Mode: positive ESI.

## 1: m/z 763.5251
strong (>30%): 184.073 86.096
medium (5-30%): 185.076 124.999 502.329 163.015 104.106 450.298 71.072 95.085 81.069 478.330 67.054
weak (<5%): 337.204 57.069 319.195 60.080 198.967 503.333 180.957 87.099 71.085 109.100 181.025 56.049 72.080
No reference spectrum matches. No confident formula. By mass alone: 104.106 C5H14NO+, 95.085 C7H11+, 86.096 C5H12N+, 81.069 C6H9+, 67.054 C5H7+. Eluted at 17.3 min.

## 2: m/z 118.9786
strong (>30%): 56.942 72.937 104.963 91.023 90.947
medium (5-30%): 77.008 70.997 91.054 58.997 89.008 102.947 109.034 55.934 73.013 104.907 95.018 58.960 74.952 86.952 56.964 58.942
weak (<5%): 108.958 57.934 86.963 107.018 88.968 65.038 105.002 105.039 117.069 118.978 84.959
Reads as iron adduct ion (FeC2H7O2+). Eluted at 17.3 min.

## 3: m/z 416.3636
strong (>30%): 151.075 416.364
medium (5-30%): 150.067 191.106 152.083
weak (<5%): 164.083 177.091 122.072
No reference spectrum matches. Tentative formulas, best first: C24H51NO2P+ 0.11. By mass alone: 151.075 C9H11O2+. Eluted at 17.3 min.

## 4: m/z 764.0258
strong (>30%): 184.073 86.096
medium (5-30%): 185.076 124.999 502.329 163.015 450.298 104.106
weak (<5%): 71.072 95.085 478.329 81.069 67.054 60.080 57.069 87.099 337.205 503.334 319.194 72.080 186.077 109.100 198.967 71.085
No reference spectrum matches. No confident formula. By mass alone: 104.106 C5H14NO+, 86.096 C5H12N+. Eluted at 17.3 min.

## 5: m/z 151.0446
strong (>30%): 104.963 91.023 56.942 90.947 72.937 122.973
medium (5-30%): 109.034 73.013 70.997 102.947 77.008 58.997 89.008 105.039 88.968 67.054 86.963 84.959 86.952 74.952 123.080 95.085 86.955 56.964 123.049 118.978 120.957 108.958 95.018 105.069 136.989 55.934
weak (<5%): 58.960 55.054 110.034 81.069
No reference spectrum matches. No confident formula. Precursor loses C2H2O to 109.034, CH2O2 to 105.039, C2H4O2 to 91.023. By mass alone: 105.069 C8H9+. Eluted at 17.3 min.

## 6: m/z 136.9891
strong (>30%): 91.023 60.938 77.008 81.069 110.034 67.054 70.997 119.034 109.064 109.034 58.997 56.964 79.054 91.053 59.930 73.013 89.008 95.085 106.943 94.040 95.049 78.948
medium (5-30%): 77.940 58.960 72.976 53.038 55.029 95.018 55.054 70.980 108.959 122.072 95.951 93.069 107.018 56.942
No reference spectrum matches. No confident formula. Precursor loses C2H4 to 108.959. Eluted at 17.3 min.

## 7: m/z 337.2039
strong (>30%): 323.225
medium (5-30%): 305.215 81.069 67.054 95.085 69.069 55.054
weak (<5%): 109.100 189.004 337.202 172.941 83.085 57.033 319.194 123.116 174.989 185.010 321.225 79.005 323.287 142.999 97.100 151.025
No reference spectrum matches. No confident formula. By mass alone: 95.085 C7H11+, 81.069 C6H9+, 69.069 C5H9+, 67.054 C5H7+, 55.054 C4H7+. Eluted at 17.3 min.

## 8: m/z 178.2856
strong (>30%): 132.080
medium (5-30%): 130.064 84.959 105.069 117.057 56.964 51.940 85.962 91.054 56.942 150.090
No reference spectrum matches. No confident formula. Eluted at 17.3 min.

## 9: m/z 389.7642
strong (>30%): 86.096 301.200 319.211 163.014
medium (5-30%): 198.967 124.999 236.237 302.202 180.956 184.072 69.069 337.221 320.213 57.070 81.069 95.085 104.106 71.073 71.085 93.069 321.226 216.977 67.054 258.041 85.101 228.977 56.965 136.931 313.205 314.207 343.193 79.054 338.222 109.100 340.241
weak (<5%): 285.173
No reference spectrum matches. No confident formula. By mass alone: 109.100 C8H13+, 104.106 C5H14NO+, 95.085 C7H11+, 93.069 C7H9+, 86.096 C5H12N+, 85.101 C6H13+, 81.069 C6H9+, 79.054 C6H7+, 71.085 C5H11+, 69.069 C5H9+, 67.054 C5H7+, 57.070 C4H9+. Eluted at 17.3 min.

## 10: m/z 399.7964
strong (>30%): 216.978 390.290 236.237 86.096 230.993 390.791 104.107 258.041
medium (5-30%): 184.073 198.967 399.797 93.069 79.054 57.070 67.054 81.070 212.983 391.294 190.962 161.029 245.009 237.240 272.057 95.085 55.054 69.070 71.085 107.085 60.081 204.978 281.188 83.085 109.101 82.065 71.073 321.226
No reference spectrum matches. No confident formula. By mass alone: 109.101 C8H13+, 107.085 C8H11+, 104.107 C5H14NO+, 95.085 C7H11+, 93.069 C7H9+, 86.096 C5H12N+, 83.085 C6H11+, 82.065 C5H8N+, 81.070 C6H9+, 79.054 C6H7+, 71.085 C5H11+, 69.070 C5H9+, 67.054 C5H7+, 60.081 C3H10N+, 57.070 C4H9+, 55.054 C4H7+. Often a marker: 104.107 (choline); isomers are possible. Eluted at 17.3 min.

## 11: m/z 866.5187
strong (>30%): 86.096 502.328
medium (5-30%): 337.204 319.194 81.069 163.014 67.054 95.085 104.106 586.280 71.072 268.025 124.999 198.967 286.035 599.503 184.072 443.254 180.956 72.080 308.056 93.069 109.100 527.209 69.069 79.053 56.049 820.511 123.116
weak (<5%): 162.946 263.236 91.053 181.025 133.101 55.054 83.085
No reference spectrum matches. No confident formula. By mass alone: 123.116 C9H15+, 109.100 C8H13+, 104.106 C5H14NO+, 95.085 C7H11+, 93.069 C7H9+, 86.096 C5H12N+, 81.069 C6H9+, 79.053 C6H7+, 72.080 C4H10N+, 69.069 C5H9+, 67.054 C5H7+, 56.049 C3H6N+. Often a marker: 104.106 (choline); isomers are possible. Eluted at 17.3 min.

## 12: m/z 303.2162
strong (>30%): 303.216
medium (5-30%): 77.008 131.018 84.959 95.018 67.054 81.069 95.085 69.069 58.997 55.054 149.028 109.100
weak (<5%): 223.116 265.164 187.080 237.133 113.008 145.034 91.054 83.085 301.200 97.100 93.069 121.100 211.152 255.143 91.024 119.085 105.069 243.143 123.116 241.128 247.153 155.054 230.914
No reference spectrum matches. No confident formula. By mass alone: 123.116 C9H15+, 109.100 C8H13+, 97.100 C7H13+, 95.085 C7H11+, 93.069 C7H9+, 91.054 C7H7+, 83.085 C6H11+, 81.069 C6H9+, 69.069 C5H9+, 67.054 C5H7+, 55.054 C4H7+. Eluted at 17.3 min.

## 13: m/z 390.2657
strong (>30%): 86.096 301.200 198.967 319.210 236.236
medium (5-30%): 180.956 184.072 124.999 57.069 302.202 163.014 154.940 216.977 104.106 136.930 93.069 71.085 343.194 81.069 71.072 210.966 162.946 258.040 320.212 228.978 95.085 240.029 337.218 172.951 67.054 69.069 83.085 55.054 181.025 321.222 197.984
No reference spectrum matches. No confident formula. By mass alone: 104.106 C5H14NO+, 95.085 C7H11+, 93.069 C7H9+, 86.096 C5H12N+, 83.085 C6H11+, 81.069 C6H9+, 71.085 C5H11+, 69.069 C5H9+, 67.054 C5H7+, 57.069 C4H9+, 55.054 C4H7+. Often a marker: 104.106 (choline); isomers are possible. Eluted at 17.3 min.

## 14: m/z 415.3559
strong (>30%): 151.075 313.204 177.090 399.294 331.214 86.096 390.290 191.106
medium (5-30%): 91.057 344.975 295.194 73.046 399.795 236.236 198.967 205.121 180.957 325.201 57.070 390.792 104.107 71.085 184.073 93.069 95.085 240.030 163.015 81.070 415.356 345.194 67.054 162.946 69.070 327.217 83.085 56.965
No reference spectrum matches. No confident formula. By mass alone: 151.075 C9H11O2+, 104.107 C5H14NO+, 95.085 C7H11+, 93.069 C7H9+, 86.096 C5H12N+, 83.085 C6H11+, 81.070 C6H9+, 71.085 C5H11+, 69.070 C5H9+, 67.054 C5H7+, 57.070 C4H9+. Eluted at 17.3 min.

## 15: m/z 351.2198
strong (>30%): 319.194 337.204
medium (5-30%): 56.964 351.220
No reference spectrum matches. Tentative formulas, best first: C18H31N4OS+ 0.46. Precursor loses CH4O to 319.194. Eluted at 17.3 min.

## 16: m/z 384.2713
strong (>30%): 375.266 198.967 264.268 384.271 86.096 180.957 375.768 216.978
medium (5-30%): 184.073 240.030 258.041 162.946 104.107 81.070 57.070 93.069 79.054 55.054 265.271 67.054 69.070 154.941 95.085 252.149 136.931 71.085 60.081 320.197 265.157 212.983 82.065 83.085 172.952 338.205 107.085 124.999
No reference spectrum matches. No confident formula. By mass alone: 107.085 C8H11+, 104.107 C5H14NO+, 95.085 C7H11+, 93.069 C7H9+, 86.096 C5H12N+, 83.085 C6H11+, 82.065 C5H8N+, 81.070 C6H9+, 79.054 C6H7+, 71.085 C5H11+, 69.070 C5H9+, 67.054 C5H7+, 60.081 C3H10N+, 57.070 C4H9+, 55.054 C4H7+. Often a marker: 104.107 (choline); isomers are possible. Eluted at 17.4 min.

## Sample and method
Source: Homo sapiens
Mass spectrometer: Orbitrap Fusion Lumos
Material: plasma (NIST SRM 1950)
Method: C18 HSS T3, positive mode
Extract: cold ethanol protein precipitation
Study: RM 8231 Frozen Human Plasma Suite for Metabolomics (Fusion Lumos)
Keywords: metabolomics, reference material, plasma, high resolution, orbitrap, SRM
